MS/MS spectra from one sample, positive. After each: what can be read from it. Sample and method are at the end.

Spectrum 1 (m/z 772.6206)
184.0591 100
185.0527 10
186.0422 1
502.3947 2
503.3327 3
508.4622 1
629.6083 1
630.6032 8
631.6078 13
Ion formula probably C44H87NO7P+. This scan alone may not settle the call. tR 21.7 min.

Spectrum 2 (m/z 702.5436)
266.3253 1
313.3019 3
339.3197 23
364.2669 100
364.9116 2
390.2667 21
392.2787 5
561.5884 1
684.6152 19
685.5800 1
The ion is C39H77NO7P+. This scan alone may not settle the call. tR 21.8 min.

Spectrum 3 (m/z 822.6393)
184.0962 100 C9H14NO3+
184.9901 1
536.4500 2
639.6238 14
640.6221 2
763.6033 90 C46H84O6P+ (C2H5NO lost)
764.6013 9
A weak lead: PC O-40:5, C48H88NO7P, [M+H]+. This scan alone may not settle the call. tR 21.7 min.

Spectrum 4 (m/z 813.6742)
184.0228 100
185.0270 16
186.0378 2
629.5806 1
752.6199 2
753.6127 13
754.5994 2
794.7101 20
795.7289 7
Ion formula probably C47H92N2O6P+. What was isolated is the M+2 isotope of that ion. tR 22.1 min.

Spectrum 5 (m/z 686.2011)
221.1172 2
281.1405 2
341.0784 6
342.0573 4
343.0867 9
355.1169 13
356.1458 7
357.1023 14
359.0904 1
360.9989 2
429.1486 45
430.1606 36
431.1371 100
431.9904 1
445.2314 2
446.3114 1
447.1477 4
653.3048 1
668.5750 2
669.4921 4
Likely siloxane background ion. This scan alone may not settle the call. tR 21.7 min.

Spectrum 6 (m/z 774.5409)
95.0854 2
97.0648 1
109.1013 1
120.9663 12
121.1012 1
125.0001 3
135.1171 1
145.9980 3
164.0087 18 C2H8NNaO4P+
176.9928 2
184.0737 100
185.0773 18
186.0779 4
203.1797 1
307.3001 7 C21H39O+
414.2753 2
427.2593 1
445.2699 3
463.2228 12 C23H37NaO6P+
611.5412 4
633.5235 23
651.5331 3
731.5003 28 C41H73NaO7P+ (C2H5N lost)
774.5405 3 C43H78NNaO7P+ (precursor)
Ion formula probably C43H78NNaO7P+. Class: Glycerophospholipids. This scan alone may not settle the call. tR 21.9 min.

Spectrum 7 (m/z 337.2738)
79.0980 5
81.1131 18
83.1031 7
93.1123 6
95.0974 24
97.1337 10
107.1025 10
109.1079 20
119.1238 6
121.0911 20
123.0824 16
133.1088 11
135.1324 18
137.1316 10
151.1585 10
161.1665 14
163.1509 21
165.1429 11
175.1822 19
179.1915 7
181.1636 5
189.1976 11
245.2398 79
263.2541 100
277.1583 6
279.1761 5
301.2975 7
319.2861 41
Ion formula probably C21H37O3+. This scan alone may not settle the call. tR 22.5 min.

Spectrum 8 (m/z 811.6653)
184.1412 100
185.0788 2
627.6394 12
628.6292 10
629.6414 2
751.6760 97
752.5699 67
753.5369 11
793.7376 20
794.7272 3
Ion formula probably C47H92N2O6P+. This scan alone may not settle the call. Some main peaks are unassigned, so the spectrum may be mixed. tR 22.1 min.

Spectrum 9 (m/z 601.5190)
93.0698 6 C7H9+
95.0854 23 C7H11+
97.1011 8 C7H13+
107.0856 5 C8H11+
109.1012 17 C8H13+
111.1169 4 C8H15+
121.1013 13 C9H13+
123.1170 11 C9H15+
133.1015 4 C10H13+
135.1171 12 C10H15+
137.1328 5 C10H17+
147.1171 4 C11H15+
149.1328 8 C11H17+
151.1484 4 C11H19+
161.1328 4 C12H17+
163.1484 5 C12H19+
165.1640 2 C12H21+
175.1484 4 C13H19+
189.1643 2 C14H21+
245.2269 5 C18H29+
247.2426 5 C18H31+
263.2374 14 C18H31O+
265.2529 9 C18H33O+
339.2900 2 C21H39O3+
509.4733 2 C36H61O+ (C3H8O3 lost)
527.4838 9 C36H63O2+ (C3H6O2 lost)
545.4943 14 C36H65O3+ (C3H4O lost)
601.5200 100 C39H69O4+ (precursor)
Ion formula probably C39H69O4+. tR 22.5 min.

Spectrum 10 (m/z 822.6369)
184.0319 100
510.4193 2
639.5934 2
681.6862 7
761.6035 2
762.6226 24
763.6241 22 C46H86NO5P+•
793.4547 7
C48H89NO7P+; most likely C48H88NO7P as [M+H]+. No structure assigned. This scan alone may not settle the call. tR 22.3 min.

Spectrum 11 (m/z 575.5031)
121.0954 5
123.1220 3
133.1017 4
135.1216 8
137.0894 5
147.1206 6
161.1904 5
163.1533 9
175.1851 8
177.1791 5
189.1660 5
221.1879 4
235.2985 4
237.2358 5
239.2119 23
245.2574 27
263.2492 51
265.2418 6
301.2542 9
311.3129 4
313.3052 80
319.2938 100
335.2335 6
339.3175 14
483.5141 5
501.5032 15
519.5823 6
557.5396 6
Ion formula probably C37H67O4+. tR 22.4 min.

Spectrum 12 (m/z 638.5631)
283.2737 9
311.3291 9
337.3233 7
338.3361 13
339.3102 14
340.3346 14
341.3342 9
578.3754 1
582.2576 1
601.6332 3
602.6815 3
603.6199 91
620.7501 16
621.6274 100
Ion formula probably C39H74NO5+. What was isolated is the M+2 isotope of that ion. tR 22.5 min.

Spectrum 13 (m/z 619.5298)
95.0855 20 C7H11+
97.1012 15 C7H13+
107.0856 6 C8H11+
109.1013 18 C8H13+
111.1170 7 C8H15+
119.0859 5 C9H11+
121.1015 14 C9H13+
123.1171 12 C9H15+
133.1015 7 C10H13+
135.1172 12 C10H15+
137.1329 8 C10H17+
147.1174 7 C11H15+
149.1330 9 C11H17+
151.1485 6 C11H19+
161.1331 8 C12H17+
163.1486 7 C12H19+
175.1485 6 C13H19+
263.2377 9 C18H31O+
277.2537 5 C19H33O+
291.2692 5 C20H35O+
337.2747 9 C21H37O3+
339.2901 7 C21H39O3+
509.4737 11 C36H61O+
527.4841 61 C36H63O2+ (C3H8O3 lost)
545.4945 63 C36H65O3+ (C3H6O2 lost)
583.5097 5 C39H67O3+ (2 H2O lost)
601.5209 48 C39H69O4+ (H2O lost)
619.5311 100 C39H71O5+ (precursor)
C39H71O5+; most likely C39H70O5 as [M+H]+. No structure assigned. tR 22.5 min.

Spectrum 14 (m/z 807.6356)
146.9823 13 C2H5NaO4P+
584.5784 3
602.5891 2
624.5704 100
625.5745 15
748.5638 29 C42H80NNaO6P+ (C3H9N lost)
749.5681 5
807.6370 2 C45H89N2NaO6P+ (precursor)
A weak lead: SM 40:2;O2, C45H89N2O6P, [M+Na]+. tR 22.3 min.

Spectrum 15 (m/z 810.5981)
95.0856 2
97.1011 1
109.1013 2
123.1172 1
125.0002 2
146.9822 100 C2H5NaO4P+
147.9854 1
184.0739 57
185.0774 1
265.2535 3
267.2686 1
467.2548 6 C23H41NaO6P+
469.2702 2
504.3456 1
506.3610 1
605.5522 45 C39H73O4+
606.5560 14
627.5333 61
628.5378 19
751.5259 16 C41H77NaO8P+ (C3H9N lost)
752.5315 6
810.6010 6 C44H86NNaO8P+ (precursor)
The ion is C44H86NNaO8P+. This scan alone may not settle the call. tR 22.0 min.

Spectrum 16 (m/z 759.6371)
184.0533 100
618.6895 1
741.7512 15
Ion formula probably C43H88N2O6P+. tR 22.3 min.

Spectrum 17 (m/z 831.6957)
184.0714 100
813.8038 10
Ion formula probably C47H96N2O7P+. tR 22.5 min.

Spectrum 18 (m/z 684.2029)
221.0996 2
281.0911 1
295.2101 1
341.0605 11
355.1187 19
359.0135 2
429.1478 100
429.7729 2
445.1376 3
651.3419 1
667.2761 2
Likely siloxane background ion. This scan alone may not settle the call. tR 21.7 min.

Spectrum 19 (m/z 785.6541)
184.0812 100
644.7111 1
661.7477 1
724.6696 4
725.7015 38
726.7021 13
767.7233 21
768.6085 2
Ion formula probably C45H90N2O6P+. tR 22.6 min.

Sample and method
Species: Homo sapiens
Acquired on: LTQ Velos ETD
Material: blood plasma
Clinical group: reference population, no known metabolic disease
Method: LC-MS/MS lipidomics positive mode
Study: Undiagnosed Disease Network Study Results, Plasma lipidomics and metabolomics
